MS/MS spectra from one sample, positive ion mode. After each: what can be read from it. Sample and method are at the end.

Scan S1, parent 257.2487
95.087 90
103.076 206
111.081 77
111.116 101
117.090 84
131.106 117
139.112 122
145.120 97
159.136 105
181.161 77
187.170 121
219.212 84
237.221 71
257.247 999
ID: Tentative composition C16H33O2+. Likely class: Fatty Acyls. Observed at 102 s.
Peak formulas, by exact mass: 257.247 C16H33O2+ (precursor); 187.170 C11H23O2+ (C5H10 lost); 159.136 C9H19O2+ (C7H14 lost); 145.120 C8H17O2+ (C8H16 lost); 139.112 C9H15O+ (C7H18O lost); 131.106 C7H15O2+ (C9H18 lost); 117.090 C6H13O2+ (C10H20 lost); 111.116 C8H15+ (C8H18O2 lost); 111.081 C7H11O+ (C9H22O lost); 103.076 C5H11O2+ (C11H22 lost); 95.087 C7H11+ (C9H22O2 lost)

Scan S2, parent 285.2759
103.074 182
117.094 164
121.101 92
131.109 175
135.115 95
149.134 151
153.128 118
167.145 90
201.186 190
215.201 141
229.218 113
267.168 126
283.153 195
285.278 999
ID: Tentative composition C18H37O2+. Observed at 152 s.

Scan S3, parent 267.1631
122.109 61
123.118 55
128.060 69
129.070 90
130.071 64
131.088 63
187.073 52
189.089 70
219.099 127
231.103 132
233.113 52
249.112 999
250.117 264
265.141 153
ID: Reads as metal adduct ion. Observed at 162 s.

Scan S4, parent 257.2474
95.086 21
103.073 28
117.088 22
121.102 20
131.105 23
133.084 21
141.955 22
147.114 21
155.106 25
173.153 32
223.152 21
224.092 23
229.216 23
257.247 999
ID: Tentative composition C16H33O2+. Observed at 206 s.

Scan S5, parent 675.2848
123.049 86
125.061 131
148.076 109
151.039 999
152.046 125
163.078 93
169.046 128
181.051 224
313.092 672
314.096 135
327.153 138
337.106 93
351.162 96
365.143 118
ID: Tentative composition C34H44NO13+. What was isolated is the M+1 isotope of that ion. Observed at 210 s.

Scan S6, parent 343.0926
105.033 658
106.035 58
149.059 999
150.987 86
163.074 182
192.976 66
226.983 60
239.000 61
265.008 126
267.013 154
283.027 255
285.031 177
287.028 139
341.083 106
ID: Probably not a sample metabolite as such: calcium adduct ion, CaC14H23O5S+. Observed at 324 s.

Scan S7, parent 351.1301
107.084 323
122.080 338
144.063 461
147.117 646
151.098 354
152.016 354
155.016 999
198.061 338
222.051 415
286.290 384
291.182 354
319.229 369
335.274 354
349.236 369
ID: Tentative composition C18H20N2NaO4+. Another ion of the same compound would help confirm this. Observed at 341 s.

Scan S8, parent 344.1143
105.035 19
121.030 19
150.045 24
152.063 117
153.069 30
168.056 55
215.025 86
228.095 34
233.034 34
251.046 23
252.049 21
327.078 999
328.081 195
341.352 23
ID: Probably not a sample metabolite as such: calcium adduct ion, CaC14H24O7+. Observed at 348 s.

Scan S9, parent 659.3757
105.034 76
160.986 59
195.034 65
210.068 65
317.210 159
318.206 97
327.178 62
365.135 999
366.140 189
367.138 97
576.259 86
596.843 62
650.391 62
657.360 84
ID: Tentative composition C32H55N2O12+. Another ion of the same compound would help confirm this. Observed at 363 s.
Peak formulas, by exact mass: 365.135 C10H25N2O12+; 318.206 C19H28NO3+; 317.210 C20H29O3+; 105.034 C7H5O+

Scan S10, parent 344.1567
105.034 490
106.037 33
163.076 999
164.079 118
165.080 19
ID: [M+H]+ of C20H22O5; best candidate, uncertain: Di(propylene glycol) dibenzoate, CC(COCC(C)OC(=O)c1ccccc1)OC(=O)c1ccccc1. Likely class: Benzene and substituted derivatives. What was isolated is the M+1 isotope of that ion. Observed at 369 s.

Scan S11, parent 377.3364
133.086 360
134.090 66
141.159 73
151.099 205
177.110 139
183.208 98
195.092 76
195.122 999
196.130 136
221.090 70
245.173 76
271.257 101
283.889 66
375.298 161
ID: Tentative composition C20H45N2O4+. Another ion of the same compound would help confirm this. Observed at 409 s.

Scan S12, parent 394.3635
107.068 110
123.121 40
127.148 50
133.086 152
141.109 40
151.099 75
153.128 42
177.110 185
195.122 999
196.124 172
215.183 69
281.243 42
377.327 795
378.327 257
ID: Tentative composition C23H49NNaO2+. Another ion of the same compound would help confirm this. Observed at 410 s.

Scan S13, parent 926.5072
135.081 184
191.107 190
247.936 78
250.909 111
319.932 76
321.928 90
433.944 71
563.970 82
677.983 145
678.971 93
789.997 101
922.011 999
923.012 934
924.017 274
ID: Tentative composition C47H76NO17+. A better scan would help confirm this. Some main peaks are unassigned, so the spectrum may be mixed. Observed at 456 s.

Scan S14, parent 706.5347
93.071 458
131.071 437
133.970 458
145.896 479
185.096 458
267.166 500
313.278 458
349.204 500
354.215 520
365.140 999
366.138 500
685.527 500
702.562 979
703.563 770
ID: Tentative composition C38H77NO8P+. A better scan would help confirm this. Observed at 474 s.

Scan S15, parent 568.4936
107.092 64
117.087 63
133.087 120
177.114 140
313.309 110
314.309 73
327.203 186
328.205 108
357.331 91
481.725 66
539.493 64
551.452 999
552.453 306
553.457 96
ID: Tentative composition C34H66NO5+. Another ion of the same compound would help confirm this. Observed at 477 s.

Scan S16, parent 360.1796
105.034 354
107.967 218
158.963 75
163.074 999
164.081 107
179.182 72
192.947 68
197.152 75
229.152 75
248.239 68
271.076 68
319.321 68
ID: [M+NH4]+ of C20H22O5; probably Di(propylene glycol) dibenzoate, CC(COCC(C)OC(=O)c1ccccc1)OC(=O)c1ccccc1 or a near isomer. Likely class: Benzene and substituted derivatives. Observed at 557 s.
Possible structures for C20H22O5 [M+NH4]+ (probability): Di(propylene glycol) dibenzoate, CC(COCC(C)OC(=O)c1ccccc1)OC(=O)c1ccccc1: 0.33; 2-(2-benzoyloxypropoxy)propyl benzoate, CC(COC(=O)c1ccccc1)OCC(C)OC(=O)c1ccccc1: 0.14; 2-(1-benzoyloxypropan-2-yloxy)propyl benzoate, CC(COC(=O)c1ccccc1)OC(C)COC(=O)c1ccccc1: 0.06; 3-(3-benzoyloxypropoxy)propyl benzoate, O=C(OCCCOCCCOC(=O)c1ccccc1)c1ccccc1: 0.04; not listed: 0.43
Peak formulas, by exact mass: 197.152 C12H21O2+ (C8H5NO3 lost); 163.074 C10H11O2+ (C10H15NO3 lost); 105.034 C7H5O+

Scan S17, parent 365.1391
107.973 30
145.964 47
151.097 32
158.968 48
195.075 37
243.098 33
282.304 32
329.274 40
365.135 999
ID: Tentative composition C20H22NaO5+. A better scan would help confirm this. Observed at 561 s.
Peak formulas, by exact mass: 365.135 C20H22NaO5+ (precursor); 195.075 C12H12NaO+ (C8H10O4 lost); 151.097 C6H15O4+

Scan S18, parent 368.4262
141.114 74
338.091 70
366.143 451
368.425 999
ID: Tentative composition C25H54N+. Observed at 578 s.

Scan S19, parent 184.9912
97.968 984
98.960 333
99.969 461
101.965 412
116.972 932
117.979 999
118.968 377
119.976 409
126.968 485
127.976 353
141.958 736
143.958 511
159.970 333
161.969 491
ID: Reads as inorganic or metal-containing ion. Observed at 595 s.

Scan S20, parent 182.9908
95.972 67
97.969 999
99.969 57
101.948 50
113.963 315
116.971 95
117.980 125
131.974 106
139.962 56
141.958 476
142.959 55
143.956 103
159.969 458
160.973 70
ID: Reads as inorganic or metal-containing ion. Observed at 596 s.

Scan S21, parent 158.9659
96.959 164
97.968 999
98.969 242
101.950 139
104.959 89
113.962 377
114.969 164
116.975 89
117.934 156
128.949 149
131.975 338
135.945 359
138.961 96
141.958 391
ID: Reads as inorganic or metal-containing ion. Observed at 598 s.

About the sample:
Sample origin: Homo sapiens
MS platform: maXis
Study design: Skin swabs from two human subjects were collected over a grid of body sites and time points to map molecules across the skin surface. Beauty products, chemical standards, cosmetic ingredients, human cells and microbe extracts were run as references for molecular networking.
Material: skin swab
Study: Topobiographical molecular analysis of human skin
